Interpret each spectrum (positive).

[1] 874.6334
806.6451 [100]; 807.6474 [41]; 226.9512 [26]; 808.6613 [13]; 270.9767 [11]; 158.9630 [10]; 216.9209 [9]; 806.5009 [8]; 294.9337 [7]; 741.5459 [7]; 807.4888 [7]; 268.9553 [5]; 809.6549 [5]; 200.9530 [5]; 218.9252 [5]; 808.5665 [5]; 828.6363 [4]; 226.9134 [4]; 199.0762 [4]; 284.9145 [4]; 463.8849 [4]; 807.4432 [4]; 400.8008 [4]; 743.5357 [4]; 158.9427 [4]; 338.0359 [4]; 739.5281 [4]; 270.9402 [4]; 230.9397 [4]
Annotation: Best ion formula, uncertain: C49H89NNaO10+. This ion alone may not settle the call. Retention 10.3 min.
Annotated peaks: 199.0762 = C13H11O2+; 809.6549 = C48H89O9+; 828.6363 = C48H87NNaO8+

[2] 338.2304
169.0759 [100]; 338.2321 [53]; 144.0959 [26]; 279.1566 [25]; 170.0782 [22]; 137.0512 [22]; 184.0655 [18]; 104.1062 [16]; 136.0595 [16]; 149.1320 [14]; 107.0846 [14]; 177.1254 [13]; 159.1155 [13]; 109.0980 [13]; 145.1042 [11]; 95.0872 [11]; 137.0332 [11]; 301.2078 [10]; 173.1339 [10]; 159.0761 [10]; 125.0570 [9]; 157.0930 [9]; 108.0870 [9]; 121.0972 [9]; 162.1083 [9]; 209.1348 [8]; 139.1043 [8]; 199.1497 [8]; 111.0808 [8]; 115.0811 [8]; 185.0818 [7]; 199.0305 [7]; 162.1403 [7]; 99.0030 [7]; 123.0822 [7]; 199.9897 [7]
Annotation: Ion formula C19H32NO4+; adduct and structure open. This scan alone may not settle the call. Some main peaks are unassigned, so the spectrum may be mixed. Retention 4.5 min.

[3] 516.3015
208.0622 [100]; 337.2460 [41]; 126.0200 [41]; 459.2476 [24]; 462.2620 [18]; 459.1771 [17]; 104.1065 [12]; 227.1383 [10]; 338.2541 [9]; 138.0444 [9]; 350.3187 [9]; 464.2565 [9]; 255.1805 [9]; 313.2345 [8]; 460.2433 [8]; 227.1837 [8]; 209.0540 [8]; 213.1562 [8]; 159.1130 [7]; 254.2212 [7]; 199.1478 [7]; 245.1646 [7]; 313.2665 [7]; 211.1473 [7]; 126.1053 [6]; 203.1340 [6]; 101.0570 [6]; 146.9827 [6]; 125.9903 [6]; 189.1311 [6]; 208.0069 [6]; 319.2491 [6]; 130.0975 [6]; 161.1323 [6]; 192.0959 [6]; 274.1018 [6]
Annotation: Tentatively Taurocholic acid, CC(CCC(=O)NCCS(=O)(=O)O)C1CCC2C3C(O)CC4CC(O)CCC4(C)C3CC(O)C12C or a related isomer (C26H45NO7S, [M+H]+). Likely class: Steroids and steroid derivatives. Retention 7.9 min.
Annotated peaks: 104.1065 = C5H14NO+; 126.0200 = C2H8NO3S+; 161.1323 = C12H17+; 189.1311 = C10H21OS+; 199.1478 = C15H19+; 208.0069 = C9H6NO3S+; 208.0622 = C7H14NO4S+; 211.1473 = C16H19+; 227.1837 = C14H27S+; 313.2345 = C18H33O4+; 338.2541 = C16H36NO6+; 462.2620 = C26H40NO4S+

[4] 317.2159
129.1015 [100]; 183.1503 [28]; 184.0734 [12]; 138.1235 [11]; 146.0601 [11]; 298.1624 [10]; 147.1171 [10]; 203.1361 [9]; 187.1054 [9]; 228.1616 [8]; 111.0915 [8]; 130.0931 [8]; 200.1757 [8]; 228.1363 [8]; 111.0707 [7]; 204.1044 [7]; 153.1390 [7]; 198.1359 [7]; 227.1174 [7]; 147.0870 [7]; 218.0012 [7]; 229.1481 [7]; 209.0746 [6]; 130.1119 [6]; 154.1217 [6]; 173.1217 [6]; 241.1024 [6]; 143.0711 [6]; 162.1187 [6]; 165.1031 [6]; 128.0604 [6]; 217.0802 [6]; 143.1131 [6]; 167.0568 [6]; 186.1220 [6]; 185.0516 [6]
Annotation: Low-mass fragments fit 153.1390 C9H17N2+. Tentative formulas, best first: C14H29N4O4+ 0.10. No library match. Retention 3.0 min.

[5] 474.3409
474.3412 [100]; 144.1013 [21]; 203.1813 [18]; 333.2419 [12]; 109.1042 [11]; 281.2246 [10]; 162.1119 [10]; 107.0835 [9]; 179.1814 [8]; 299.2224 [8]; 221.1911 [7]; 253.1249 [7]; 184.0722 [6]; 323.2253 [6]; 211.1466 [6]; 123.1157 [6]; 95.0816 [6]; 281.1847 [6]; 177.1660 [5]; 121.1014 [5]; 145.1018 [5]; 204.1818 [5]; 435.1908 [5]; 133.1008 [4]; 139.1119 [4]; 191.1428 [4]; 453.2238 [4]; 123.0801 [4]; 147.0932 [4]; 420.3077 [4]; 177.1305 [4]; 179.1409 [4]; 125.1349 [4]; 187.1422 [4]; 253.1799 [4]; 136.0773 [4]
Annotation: Mass differences fit 3 H2O to 420.3077. Low-mass fragments fit 121.1014 C9H13+. Formula: undetermined. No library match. Retention 4.4 min.

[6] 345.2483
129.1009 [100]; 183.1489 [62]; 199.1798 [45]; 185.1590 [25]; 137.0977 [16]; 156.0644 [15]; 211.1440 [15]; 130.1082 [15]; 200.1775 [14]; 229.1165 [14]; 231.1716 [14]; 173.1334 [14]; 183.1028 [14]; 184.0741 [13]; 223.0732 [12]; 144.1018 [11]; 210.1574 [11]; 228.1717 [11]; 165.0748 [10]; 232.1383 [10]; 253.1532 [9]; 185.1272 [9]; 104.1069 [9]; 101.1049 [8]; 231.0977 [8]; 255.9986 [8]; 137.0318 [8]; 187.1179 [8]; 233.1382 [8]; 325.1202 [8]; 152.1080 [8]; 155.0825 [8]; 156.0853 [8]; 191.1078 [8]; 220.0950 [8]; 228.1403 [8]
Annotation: Low-mass fragments fit 152.1080 C9H14NO+, 104.1069 C5H14NO+. Tentative formulas, best first: C16H33N4O4+ 0.13. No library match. Retention 3.1 min.

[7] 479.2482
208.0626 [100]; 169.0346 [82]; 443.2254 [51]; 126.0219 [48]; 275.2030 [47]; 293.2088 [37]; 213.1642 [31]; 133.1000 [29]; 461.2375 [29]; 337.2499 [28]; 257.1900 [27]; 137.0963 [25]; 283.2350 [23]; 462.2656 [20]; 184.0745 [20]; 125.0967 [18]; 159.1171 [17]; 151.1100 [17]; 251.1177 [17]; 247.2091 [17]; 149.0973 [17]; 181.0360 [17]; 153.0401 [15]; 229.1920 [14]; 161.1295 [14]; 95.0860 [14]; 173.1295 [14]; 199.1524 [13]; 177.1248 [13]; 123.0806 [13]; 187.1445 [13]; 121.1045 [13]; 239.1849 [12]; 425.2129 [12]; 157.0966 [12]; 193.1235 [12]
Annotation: Best ion formula, uncertain: C26H39O6S+. This ion alone may not settle the call. Retention 4.4 min.
Annotated peaks: 95.0860 = C7H11+; 123.0806 = C8H11O+; 125.0967 = C8H13O+; 133.1000 = C10H13+; 137.0963 = C9H13O+; 151.1100 = C10H15O+; 153.0401 = C4H9O6+; 159.1171 = C12H15+; 177.1248 = C12H17O+; 199.1524 = C12H23S+; 229.1920 = C17H25+; 247.2091 = C14H31OS+; 275.2030 = C15H31O2S+; 293.2088 = C18H29O3+; 337.2499 = C24H33O+; 425.2129 = C26H33O3S+; 443.2254 = C26H35O4S+; 461.2375 = C26H37O5S+

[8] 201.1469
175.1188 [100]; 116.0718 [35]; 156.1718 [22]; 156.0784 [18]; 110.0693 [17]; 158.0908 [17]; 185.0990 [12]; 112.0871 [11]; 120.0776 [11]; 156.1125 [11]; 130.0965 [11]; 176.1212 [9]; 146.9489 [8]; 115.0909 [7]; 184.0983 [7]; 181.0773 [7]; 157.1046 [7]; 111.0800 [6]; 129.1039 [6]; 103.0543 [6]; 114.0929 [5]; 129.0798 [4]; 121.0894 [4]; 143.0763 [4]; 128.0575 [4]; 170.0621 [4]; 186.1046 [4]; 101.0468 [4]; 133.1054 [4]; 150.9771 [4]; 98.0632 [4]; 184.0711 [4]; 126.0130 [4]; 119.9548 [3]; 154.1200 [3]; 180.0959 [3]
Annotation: Formula: undetermined. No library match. Retention 3.2 min.

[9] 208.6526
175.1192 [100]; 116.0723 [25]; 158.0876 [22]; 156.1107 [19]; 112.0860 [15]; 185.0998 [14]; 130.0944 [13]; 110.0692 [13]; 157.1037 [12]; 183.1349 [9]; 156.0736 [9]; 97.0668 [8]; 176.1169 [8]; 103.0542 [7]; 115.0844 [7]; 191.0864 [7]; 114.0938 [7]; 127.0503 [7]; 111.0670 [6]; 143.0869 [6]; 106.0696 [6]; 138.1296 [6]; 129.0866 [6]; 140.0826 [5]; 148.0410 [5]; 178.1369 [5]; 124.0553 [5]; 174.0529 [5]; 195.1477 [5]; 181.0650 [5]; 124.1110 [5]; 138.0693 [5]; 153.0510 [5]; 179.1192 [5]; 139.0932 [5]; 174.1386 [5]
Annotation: Formula: undetermined. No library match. Retention 3.3 min.

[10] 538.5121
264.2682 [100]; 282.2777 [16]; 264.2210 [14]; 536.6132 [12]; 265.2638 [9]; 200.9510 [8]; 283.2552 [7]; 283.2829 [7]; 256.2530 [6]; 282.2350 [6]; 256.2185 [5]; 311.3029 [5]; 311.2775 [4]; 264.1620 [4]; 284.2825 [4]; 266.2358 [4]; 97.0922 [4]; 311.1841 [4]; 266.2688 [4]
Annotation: Tentative formulas, best first: C34H68NO3+ 0.12. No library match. Retention 10.5 min.

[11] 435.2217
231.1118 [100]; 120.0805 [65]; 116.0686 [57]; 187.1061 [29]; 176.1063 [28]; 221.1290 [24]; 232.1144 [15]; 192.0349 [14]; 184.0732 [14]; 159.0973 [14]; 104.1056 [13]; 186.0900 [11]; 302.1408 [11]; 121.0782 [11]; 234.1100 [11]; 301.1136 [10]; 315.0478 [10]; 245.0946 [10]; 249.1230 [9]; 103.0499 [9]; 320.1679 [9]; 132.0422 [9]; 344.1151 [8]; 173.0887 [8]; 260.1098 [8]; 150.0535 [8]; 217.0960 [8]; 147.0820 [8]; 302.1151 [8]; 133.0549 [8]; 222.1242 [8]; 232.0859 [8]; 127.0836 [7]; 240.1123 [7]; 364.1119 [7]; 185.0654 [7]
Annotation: Low-mass fragments fit 116.0686 C5H10NO2+, 104.1056 C5H14NO+. Formula: undetermined. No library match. Retention 2.7 min.

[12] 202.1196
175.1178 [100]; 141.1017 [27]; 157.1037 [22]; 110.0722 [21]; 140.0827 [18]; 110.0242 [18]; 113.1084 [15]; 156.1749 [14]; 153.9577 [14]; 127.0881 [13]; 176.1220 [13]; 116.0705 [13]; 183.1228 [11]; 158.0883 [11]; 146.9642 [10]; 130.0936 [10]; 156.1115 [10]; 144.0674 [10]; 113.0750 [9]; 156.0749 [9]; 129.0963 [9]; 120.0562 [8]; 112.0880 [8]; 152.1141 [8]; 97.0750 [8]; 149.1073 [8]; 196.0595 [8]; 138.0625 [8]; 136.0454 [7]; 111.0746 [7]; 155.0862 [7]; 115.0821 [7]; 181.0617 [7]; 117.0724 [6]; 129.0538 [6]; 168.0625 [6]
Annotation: Mass differences fit C2H5NO2 to 127.0881. Low-mass fragments fit 116.0705 C5H10NO2+, 113.1084 C6H13N2+. Formula: undetermined. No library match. Retention 3.0 min.

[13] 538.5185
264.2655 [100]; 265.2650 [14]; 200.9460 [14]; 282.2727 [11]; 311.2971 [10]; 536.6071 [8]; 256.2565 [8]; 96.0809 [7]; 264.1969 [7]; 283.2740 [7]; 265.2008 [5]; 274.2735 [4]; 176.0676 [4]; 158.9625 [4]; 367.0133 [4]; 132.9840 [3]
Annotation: Low-mass fragments fit 96.0809 C6H10N+. Tentative formulas, best first: C34H68NO3+ 0.34. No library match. Retention 10.6 min.

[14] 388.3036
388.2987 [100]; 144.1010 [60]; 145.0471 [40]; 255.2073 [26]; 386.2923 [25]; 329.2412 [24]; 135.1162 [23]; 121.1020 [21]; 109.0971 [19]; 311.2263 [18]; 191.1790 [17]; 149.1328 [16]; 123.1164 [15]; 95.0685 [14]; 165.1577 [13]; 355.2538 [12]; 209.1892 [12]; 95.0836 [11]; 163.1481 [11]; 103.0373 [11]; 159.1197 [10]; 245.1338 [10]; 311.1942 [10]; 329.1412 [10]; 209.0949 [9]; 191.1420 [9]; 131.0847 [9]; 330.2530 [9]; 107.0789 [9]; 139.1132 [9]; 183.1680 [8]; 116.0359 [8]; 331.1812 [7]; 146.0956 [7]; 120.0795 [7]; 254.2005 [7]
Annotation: Low-mass fragments fit 163.1481 C12H19+, 149.1328 C11H17+, 121.1020 C9H13+, 103.0373 C4H7O3+. Formula: undetermined. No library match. Retention 5.1 min.

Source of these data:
Source given for the study: animalia
Acquired on: maXis
Preparation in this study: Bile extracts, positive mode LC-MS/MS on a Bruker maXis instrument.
Material: bile
Method: positive mode LC-MS/MS, maXis
Study: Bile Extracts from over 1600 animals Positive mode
Tags: Bile Acids, Animals, Bile Salts
Accession: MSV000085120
